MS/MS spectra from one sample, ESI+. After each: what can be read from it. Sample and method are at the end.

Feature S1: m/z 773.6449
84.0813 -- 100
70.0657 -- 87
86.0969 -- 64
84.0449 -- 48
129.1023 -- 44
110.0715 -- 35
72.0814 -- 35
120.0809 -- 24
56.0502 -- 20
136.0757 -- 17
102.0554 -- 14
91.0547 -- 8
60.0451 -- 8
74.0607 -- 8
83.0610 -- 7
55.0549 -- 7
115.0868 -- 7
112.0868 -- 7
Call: Low-mass fragments fit 120.0809 C8H10N+, 115.0868 C5H11N2O+, 112.0868 C5H10N3+, 110.0715 C5H8N3+, 102.0554 C4H8NO2+, 91.0547 C7H7+, 86.0969 C5H12N+, 84.0813 C5H10N+, 84.0449 C4H6NO+, 83.0610 C4H7N2+, 74.0607 C3H8NO+, 72.0814 C4H10N+, 70.0657 C4H8N+, 60.0451 C2H6NO+, 56.0502 C3H6N+, 55.0549 C4H7+. Commonly read as 120.0809 (phenylalanine immonium), 110.0715 (histidine immonium), 86.0969 (leucine or isoleucine immonium), though other structures fit. No confident formula. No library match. RT 365 s.

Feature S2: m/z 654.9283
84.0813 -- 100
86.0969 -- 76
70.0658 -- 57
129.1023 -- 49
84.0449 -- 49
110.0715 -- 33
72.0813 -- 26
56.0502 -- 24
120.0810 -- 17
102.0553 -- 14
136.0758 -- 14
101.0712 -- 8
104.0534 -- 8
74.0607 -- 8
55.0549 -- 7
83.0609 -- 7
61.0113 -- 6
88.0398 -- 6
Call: Low-mass fragments fit 120.0810 C8H10N+, 110.0715 C5H8N3+, 102.0553 C4H8NO2+, 101.0712 C4H9N2O+, 88.0398 C3H6NO2+, 86.0969 C5H12N+, 84.0813 C5H10N+, 84.0449 C4H6NO+, 83.0609 C4H7N2+, 74.0607 C3H8NO+, 72.0813 C4H10N+, 70.0658 C4H8N+, 56.0502 C3H6N+, 55.0549 C4H7+. Commonly read as 120.0810 (phenylalanine immonium), 110.0715 (histidine immonium), 84.0813 (lysine or pipecolate immonium), though other structures fit. No confident formula. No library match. RT 353 s.

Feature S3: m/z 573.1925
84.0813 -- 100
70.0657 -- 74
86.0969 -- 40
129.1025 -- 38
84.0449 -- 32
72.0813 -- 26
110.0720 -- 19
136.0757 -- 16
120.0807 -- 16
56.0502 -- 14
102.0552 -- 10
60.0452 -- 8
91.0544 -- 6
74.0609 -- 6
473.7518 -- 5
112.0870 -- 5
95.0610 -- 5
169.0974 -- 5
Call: Low-mass fragments fit 120.0807 C8H10N+, 112.0870 C5H10N3+, 102.0552 C4H8NO2+, 95.0610 C5H7N2+, 91.0544 C7H7+, 86.0969 C5H12N+, 84.0813 C5H10N+, 84.0449 C4H6NO+, 74.0609 C3H8NO+, 72.0813 C4H10N+, 70.0657 C4H8N+, 60.0452 C2H6NO+, 56.0502 C3H6N+. Commonly read as 120.0807 (phenylalanine immonium), 86.0969 (leucine or isoleucine immonium), 84.0813 (lysine or pipecolate immonium), though other structures fit. No confident formula. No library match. RT 365 s.

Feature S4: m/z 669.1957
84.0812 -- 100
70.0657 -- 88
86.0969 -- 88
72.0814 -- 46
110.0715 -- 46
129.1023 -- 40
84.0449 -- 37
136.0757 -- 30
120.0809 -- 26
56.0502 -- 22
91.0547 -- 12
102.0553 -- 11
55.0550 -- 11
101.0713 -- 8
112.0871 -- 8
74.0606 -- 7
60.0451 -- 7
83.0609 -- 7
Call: Low-mass fragments fit 120.0809 C8H10N+, 112.0871 C5H10N3+, 110.0715 C5H8N3+, 102.0553 C4H8NO2+, 101.0713 C4H9N2O+, 91.0547 C7H7+, 86.0969 C5H12N+, 84.0812 C5H10N+, 84.0449 C4H6NO+, 83.0609 C4H7N2+, 74.0606 C3H8NO+, 72.0814 C4H10N+, 70.0657 C4H8N+, 60.0451 C2H6NO+, 56.0502 C3H6N+, 55.0550 C4H7+. Commonly read as 120.0809 (phenylalanine immonium), 110.0715 (histidine immonium), 86.0969 (leucine or isoleucine immonium), though other structures fit. No confident formula. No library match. RT 357 s.

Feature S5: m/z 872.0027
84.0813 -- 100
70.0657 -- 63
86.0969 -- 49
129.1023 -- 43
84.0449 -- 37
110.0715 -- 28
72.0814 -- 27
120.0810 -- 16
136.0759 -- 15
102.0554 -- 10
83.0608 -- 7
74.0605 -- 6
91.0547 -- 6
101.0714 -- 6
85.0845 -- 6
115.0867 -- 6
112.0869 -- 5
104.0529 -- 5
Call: Low-mass fragments fit 120.0810 C8H10N+, 115.0867 C5H11N2O+, 112.0869 C5H10N3+, 110.0715 C5H8N3+, 102.0554 C4H8NO2+, 101.0714 C4H9N2O+, 91.0547 C7H7+, 86.0969 C5H12N+, 84.0813 C5H10N+, 84.0449 C4H6NO+, 83.0608 C4H7N2+, 74.0605 C3H8NO+, 72.0814 C4H10N+, 70.0657 C4H8N+. Commonly read as 120.0810 (phenylalanine immonium), 110.0715 (histidine immonium), 86.0969 (leucine or isoleucine immonium), though other structures fit. No confident formula. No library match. RT 364 s.

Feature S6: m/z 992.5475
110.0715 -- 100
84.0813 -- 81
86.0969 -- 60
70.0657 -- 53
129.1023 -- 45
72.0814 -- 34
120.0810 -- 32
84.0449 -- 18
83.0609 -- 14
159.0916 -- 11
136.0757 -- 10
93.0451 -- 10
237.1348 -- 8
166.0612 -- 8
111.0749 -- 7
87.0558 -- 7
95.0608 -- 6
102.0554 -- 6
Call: Low-mass fragments fit 159.0916 C10H11N2+, 120.0810 C8H10N+, 110.0715 C5H8N3+, 102.0554 C4H8NO2+, 95.0608 C5H7N2+, 93.0451 C5H5N2+, 87.0558 C3H7N2O+, 86.0969 C5H12N+, 84.0813 C5H10N+, 84.0449 C4H6NO+, 83.0609 C4H7N2+, 72.0814 C4H10N+, 70.0657 C4H8N+. Commonly read as 120.0810 (phenylalanine immonium), 110.0715 (histidine immonium), 86.0969 (leucine or isoleucine immonium), though other structures fit. No confident formula. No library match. RT 350 s.

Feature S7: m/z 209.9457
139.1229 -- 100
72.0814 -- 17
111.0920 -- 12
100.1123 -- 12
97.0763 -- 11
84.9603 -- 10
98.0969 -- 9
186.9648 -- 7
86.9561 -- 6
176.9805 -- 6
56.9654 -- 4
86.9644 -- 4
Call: No confident formula. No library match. RT 375 s.

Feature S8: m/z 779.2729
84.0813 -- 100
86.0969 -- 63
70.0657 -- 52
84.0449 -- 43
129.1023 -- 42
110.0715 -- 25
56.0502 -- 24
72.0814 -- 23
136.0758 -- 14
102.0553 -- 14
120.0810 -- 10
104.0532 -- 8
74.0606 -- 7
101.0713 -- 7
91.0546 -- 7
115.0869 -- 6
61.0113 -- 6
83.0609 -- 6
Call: Low-mass fragments fit 120.0810 C8H10N+, 115.0869 C5H11N2O+, 110.0715 C5H8N3+, 102.0553 C4H8NO2+, 101.0713 C4H9N2O+, 91.0546 C7H7+, 86.0969 C5H12N+, 84.0813 C5H10N+, 84.0449 C4H6NO+, 83.0609 C4H7N2+, 74.0606 C3H8NO+, 72.0814 C4H10N+, 70.0657 C4H8N+, 56.0502 C3H6N+. Commonly read as 110.0715 (histidine immonium), 86.0969 (leucine or isoleucine immonium), 84.0813 (lysine or pipecolate immonium), though other structures fit. No confident formula. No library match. RT 365 s.

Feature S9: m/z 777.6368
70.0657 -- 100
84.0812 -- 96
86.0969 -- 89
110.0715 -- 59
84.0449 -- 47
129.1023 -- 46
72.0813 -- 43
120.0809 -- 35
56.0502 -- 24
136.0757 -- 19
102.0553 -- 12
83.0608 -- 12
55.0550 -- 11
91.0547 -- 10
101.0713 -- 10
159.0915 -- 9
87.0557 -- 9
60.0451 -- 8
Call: Low-mass fragments fit 159.0915 C10H11N2+, 120.0809 C8H10N+, 110.0715 C5H8N3+, 102.0553 C4H8NO2+, 101.0713 C4H9N2O+, 91.0547 C7H7+, 87.0557 C3H7N2O+, 86.0969 C5H12N+, 84.0812 C5H10N+, 84.0449 C4H6NO+, 83.0608 C4H7N2+, 72.0813 C4H10N+, 70.0657 C4H8N+, 60.0451 C2H6NO+, 56.0502 C3H6N+, 55.0550 C4H7+. Commonly read as 120.0809 (phenylalanine immonium), 110.0715 (histidine immonium), 86.0969 (leucine or isoleucine immonium), though other structures fit. No confident formula. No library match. RT 355 s.

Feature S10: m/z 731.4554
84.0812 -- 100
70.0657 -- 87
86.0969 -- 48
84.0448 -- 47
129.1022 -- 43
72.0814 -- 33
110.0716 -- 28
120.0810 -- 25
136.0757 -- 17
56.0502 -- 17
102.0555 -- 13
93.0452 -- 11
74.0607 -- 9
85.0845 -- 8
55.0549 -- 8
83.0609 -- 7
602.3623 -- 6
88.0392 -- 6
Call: Low-mass fragments fit 120.0810 C8H10N+, 110.0716 C5H8N3+, 102.0555 C4H8NO2+, 93.0452 C5H5N2+, 88.0392 C3H6NO2+, 86.0969 C5H12N+, 84.0812 C5H10N+, 84.0448 C4H6NO+, 83.0609 C4H7N2+, 74.0607 C3H8NO+, 72.0814 C4H10N+, 70.0657 C4H8N+, 56.0502 C3H6N+, 55.0549 C4H7+. Commonly read as 120.0810 (phenylalanine immonium), 110.0716 (histidine immonium), 86.0969 (leucine or isoleucine immonium), though other structures fit. No confident formula. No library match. RT 368 s.

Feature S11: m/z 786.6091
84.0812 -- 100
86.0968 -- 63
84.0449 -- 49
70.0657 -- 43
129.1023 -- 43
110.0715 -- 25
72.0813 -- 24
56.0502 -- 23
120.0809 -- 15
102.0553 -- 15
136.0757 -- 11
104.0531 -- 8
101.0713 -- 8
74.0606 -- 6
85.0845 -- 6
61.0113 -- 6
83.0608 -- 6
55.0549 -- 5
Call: Low-mass fragments fit 120.0809 C8H10N+, 110.0715 C5H8N3+, 102.0553 C4H8NO2+, 101.0713 C4H9N2O+, 86.0968 C5H12N+, 84.0812 C5H10N+, 84.0449 C4H6NO+, 83.0608 C4H7N2+, 74.0606 C3H8NO+, 72.0813 C4H10N+, 70.0657 C4H8N+, 56.0502 C3H6N+, 55.0549 C4H7+. Commonly read as 110.0715 (histidine immonium), 84.0812 (lysine or pipecolate immonium), 84.0449 (glutamate or glutamine fragment), though other structures fit. No confident formula. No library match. RT 358 s.

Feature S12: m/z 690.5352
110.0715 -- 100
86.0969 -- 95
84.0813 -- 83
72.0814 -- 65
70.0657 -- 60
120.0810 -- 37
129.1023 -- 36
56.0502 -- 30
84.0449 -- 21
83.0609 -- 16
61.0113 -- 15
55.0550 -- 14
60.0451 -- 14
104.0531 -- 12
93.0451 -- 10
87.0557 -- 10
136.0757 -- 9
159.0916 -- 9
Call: Low-mass fragments fit 159.0916 C10H11N2+, 120.0810 C8H10N+, 110.0715 C5H8N3+, 93.0451 C5H5N2+, 87.0557 C3H7N2O+, 86.0969 C5H12N+, 84.0813 C5H10N+, 84.0449 C4H6NO+, 83.0609 C4H7N2+, 72.0814 C4H10N+, 70.0657 C4H8N+, 60.0451 C2H6NO+, 56.0502 C3H6N+, 55.0550 C4H7+. Commonly read as 120.0810 (phenylalanine immonium), 110.0715 (histidine immonium), 86.0969 (leucine or isoleucine immonium), though other structures fit. No confident formula. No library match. RT 354 s.

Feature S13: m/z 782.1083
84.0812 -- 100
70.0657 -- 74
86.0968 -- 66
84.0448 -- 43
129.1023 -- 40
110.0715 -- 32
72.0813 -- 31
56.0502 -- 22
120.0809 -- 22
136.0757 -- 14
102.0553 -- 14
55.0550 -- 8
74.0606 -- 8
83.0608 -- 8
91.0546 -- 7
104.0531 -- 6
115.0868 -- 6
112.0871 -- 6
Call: Low-mass fragments fit 120.0809 C8H10N+, 115.0868 C5H11N2O+, 112.0871 C5H10N3+, 110.0715 C5H8N3+, 102.0553 C4H8NO2+, 91.0546 C7H7+, 86.0968 C5H12N+, 84.0812 C5H10N+, 84.0448 C4H6NO+, 83.0608 C4H7N2+, 74.0606 C3H8NO+, 72.0813 C4H10N+, 70.0657 C4H8N+, 56.0502 C3H6N+, 55.0550 C4H7+. Commonly read as 120.0809 (phenylalanine immonium), 110.0715 (histidine immonium), 86.0968 (leucine or isoleucine immonium), though other structures fit. No confident formula. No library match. RT 360 s.

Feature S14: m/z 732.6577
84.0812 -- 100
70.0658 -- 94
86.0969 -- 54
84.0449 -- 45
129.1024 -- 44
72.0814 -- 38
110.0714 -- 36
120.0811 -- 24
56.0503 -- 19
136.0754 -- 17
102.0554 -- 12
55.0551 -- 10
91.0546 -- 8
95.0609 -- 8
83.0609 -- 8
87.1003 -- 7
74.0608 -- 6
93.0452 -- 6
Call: Low-mass fragments fit 120.0811 C8H10N+, 110.0714 C5H8N3+, 102.0554 C4H8NO2+, 95.0609 C5H7N2+, 93.0452 C5H5N2+, 91.0546 C7H7+, 86.0969 C5H12N+, 84.0812 C5H10N+, 84.0449 C4H6NO+, 83.0609 C4H7N2+, 74.0608 C3H8NO+, 72.0814 C4H10N+, 70.0658 C4H8N+, 56.0503 C3H6N+, 55.0551 C4H7+. Commonly read as 120.0811 (phenylalanine immonium), 110.0714 (histidine immonium), 86.0969 (leucine or isoleucine immonium), though other structures fit. No confident formula. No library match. RT 368 s.

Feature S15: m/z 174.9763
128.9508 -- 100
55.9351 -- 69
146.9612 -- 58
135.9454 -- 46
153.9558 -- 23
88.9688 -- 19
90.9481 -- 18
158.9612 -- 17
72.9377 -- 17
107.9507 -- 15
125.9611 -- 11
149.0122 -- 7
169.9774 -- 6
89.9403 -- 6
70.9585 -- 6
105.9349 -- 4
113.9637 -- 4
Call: Reads as inorganic or metal-containing ion. RT 405 s.

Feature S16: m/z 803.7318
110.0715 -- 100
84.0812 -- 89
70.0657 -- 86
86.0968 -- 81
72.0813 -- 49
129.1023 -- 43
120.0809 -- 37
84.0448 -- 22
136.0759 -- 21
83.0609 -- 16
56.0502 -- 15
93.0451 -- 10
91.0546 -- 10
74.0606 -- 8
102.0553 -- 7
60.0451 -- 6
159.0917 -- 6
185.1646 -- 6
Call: Low-mass fragments fit 159.0917 C10H11N2+, 120.0809 C8H10N+, 110.0715 C5H8N3+, 102.0553 C4H8NO2+, 93.0451 C5H5N2+, 91.0546 C7H7+, 86.0968 C5H12N+, 84.0812 C5H10N+, 84.0448 C4H6NO+, 83.0609 C4H7N2+, 74.0606 C3H8NO+, 72.0813 C4H10N+, 70.0657 C4H8N+, 60.0451 C2H6NO+, 56.0502 C3H6N+. Commonly read as 120.0809 (phenylalanine immonium), 110.0715 (histidine immonium), 86.0968 (leucine or isoleucine immonium), though other structures fit. No confident formula. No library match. RT 361 s.

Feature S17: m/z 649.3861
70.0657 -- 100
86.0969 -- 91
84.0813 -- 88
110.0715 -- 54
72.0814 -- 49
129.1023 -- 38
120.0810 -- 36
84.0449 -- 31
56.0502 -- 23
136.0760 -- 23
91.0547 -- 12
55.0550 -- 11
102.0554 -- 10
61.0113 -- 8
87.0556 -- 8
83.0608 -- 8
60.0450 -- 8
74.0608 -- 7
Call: Low-mass fragments fit 120.0810 C8H10N+, 110.0715 C5H8N3+, 102.0554 C4H8NO2+, 91.0547 C7H7+, 87.0556 C3H7N2O+, 86.0969 C5H12N+, 84.0813 C5H10N+, 84.0449 C4H6NO+, 83.0608 C4H7N2+, 74.0608 C3H8NO+, 72.0814 C4H10N+, 70.0657 C4H8N+, 60.0450 C2H6NO+, 56.0502 C3H6N+, 55.0550 C4H7+. Commonly read as 120.0810 (phenylalanine immonium), 110.0715 (histidine immonium), 84.0813 (lysine or pipecolate immonium), though other structures fit. No confident formula. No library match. RT 351 s.

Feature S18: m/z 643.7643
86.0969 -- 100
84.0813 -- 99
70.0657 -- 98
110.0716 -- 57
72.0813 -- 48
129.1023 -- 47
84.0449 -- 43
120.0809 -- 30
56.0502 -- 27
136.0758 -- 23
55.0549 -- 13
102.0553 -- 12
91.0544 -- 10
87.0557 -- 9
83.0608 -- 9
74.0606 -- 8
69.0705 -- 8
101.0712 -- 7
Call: Low-mass fragments fit 120.0809 C8H10N+, 110.0716 C5H8N3+, 102.0553 C4H8NO2+, 101.0712 C4H9N2O+, 91.0544 C7H7+, 87.0557 C3H7N2O+, 86.0969 C5H12N+, 84.0813 C5H10N+, 84.0449 C4H6NO+, 83.0608 C4H7N2+, 74.0606 C3H8NO+, 72.0813 C4H10N+, 70.0657 C4H8N+, 69.0705 C5H9+, 56.0502 C3H6N+, 55.0549 C4H7+. Commonly read as 120.0809 (phenylalanine immonium), 110.0716 (histidine immonium), 86.0969 (leucine or isoleucine immonium), though other structures fit. No confident formula. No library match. RT 356 s.

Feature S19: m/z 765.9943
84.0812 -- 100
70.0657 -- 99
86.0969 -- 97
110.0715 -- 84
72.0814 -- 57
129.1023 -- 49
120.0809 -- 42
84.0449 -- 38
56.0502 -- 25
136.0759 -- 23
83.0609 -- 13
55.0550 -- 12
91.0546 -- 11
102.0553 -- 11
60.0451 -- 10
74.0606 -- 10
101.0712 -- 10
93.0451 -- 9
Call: Low-mass fragments fit 120.0809 C8H10N+, 110.0715 C5H8N3+, 102.0553 C4H8NO2+, 101.0712 C4H9N2O+, 93.0451 C5H5N2+, 91.0546 C7H7+, 86.0969 C5H12N+, 84.0812 C5H10N+, 84.0449 C4H6NO+, 83.0609 C4H7N2+, 74.0606 C3H8NO+, 72.0814 C4H10N+, 70.0657 C4H8N+, 60.0451 C2H6NO+, 56.0502 C3H6N+, 55.0550 C4H7+. Commonly read as 120.0809 (phenylalanine immonium), 110.0715 (histidine immonium), 86.0969 (leucine or isoleucine immonium), though other structures fit. No confident formula. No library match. RT 353 s.

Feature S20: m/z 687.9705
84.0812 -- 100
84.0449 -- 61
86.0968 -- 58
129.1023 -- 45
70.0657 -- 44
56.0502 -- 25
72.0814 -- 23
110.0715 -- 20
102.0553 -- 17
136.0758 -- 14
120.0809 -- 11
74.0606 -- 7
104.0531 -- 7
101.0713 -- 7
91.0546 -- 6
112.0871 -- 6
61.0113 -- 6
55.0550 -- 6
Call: Low-mass fragments fit 120.0809 C8H10N+, 112.0871 C5H10N3+, 110.0715 C5H8N3+, 102.0553 C4H8NO2+, 101.0713 C4H9N2O+, 91.0546 C7H7+, 86.0968 C5H12N+, 84.0812 C5H10N+, 84.0449 C4H6NO+, 74.0606 C3H8NO+, 72.0814 C4H10N+, 70.0657 C4H8N+, 56.0502 C3H6N+, 55.0550 C4H7+. Commonly read as 110.0715 (histidine immonium), 86.0968 (leucine or isoleucine immonium), 84.0812 (lysine or pipecolate immonium), though other structures fit. No confident formula. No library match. RT 362 s.

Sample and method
Mass spectrometer: Q Exactive Plus
Sample metadata: method: C8 column, positive mode, Q Exactive Plus; run type: blank
Dataset: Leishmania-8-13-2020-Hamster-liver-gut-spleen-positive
